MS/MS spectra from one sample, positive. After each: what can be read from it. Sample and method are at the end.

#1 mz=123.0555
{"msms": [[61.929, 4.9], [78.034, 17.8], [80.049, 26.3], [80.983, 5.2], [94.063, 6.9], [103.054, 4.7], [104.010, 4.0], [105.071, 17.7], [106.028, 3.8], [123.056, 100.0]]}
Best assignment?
Losses from the precursor: HNCO to 80.049, CH3NO to 78.034. Tentative composition C6H7N2O+. This scan alone may not settle the call. RT 1783 s.

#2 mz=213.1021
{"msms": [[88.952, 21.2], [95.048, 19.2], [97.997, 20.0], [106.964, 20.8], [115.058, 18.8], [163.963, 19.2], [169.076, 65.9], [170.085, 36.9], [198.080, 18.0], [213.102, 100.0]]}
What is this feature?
C13H13N2O+; most likely C13H12N2O as [M+H]+. No structure assigned. RT 1785 s.

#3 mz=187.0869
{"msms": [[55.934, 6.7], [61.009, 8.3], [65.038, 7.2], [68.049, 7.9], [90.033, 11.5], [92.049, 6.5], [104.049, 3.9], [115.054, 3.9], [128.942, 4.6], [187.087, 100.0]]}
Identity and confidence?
Tentative composition C11H11N2O+. This scan alone may not settle the call. RT 1785 s.

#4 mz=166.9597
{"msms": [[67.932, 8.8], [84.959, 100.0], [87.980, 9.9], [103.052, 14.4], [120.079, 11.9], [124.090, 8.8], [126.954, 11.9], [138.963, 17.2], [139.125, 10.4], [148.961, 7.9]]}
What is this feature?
Reads as inorganic or metal-containing ion. This scan alone may not settle the call. RT 1787 s.

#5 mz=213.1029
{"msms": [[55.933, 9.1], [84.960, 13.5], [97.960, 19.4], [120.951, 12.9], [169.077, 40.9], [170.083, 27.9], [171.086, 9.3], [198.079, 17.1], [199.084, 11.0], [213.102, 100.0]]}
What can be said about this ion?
C13H13N2O+; most likely C13H12N2O as [M+H]+. No structure assigned. RT 1787 s.

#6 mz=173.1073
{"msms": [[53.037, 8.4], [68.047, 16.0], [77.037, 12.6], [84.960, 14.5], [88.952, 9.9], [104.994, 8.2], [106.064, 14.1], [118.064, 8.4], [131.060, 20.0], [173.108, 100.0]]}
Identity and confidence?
Losses from the precursor: C3H6 to 131.060. Tentative composition C11H13N2+. RT 1792 s.

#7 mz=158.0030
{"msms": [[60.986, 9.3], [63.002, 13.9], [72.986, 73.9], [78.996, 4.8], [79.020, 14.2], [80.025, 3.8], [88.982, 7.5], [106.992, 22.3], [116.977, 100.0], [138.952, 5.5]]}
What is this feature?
Reads as inorganic or metal-containing ion. RT 1793 s.

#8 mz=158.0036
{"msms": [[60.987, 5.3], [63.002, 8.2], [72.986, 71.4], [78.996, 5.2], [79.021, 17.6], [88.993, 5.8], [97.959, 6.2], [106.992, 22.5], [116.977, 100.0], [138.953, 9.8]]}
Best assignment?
Reads as inorganic or metal-containing ion. RT 1794 s.

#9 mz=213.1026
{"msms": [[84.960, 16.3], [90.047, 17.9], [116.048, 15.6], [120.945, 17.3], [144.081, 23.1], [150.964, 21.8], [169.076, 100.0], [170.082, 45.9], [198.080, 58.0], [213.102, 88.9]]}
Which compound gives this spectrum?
Tentatively Harmine, COc1ccc2c(c1)[nH]c1c(C)nccc12 or a related isomer (C13H12N2O, [M+H]+). RT 1794 s.

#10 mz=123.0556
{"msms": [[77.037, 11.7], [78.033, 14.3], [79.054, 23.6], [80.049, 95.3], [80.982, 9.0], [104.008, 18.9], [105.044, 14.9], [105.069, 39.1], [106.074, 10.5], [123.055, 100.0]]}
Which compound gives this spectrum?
Losses from the precursor: HNCO to 80.049. Composition C6H7N2O+; not identified further. This scan alone may not settle the call. RT 1795 s.

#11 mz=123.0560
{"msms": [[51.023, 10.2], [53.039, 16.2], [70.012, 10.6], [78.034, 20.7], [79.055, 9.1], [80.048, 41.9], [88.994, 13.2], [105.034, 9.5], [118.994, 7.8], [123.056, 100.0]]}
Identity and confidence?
Losses from the precursor: CH3NO to 78.034. Fragments with one fitting formula: 78.034 C5H4N+, 53.039 C4H5+, 51.023 C4H3+. RT 1796 s.

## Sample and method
Source: Pseudomonas aeruginosa
Instrument: timsTOF Pro
Study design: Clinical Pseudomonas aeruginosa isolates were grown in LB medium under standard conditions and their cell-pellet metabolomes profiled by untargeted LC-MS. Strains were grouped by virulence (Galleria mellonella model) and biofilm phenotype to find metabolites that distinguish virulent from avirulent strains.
Run details: strain: isolate ZG302383; extract: methanol; time: grown to OD600 about 2; method: reversed-phase C18 LC-MS, ESI positive, timsTOF Pro; medium: LB medium; material: bacterial cell pellet
Data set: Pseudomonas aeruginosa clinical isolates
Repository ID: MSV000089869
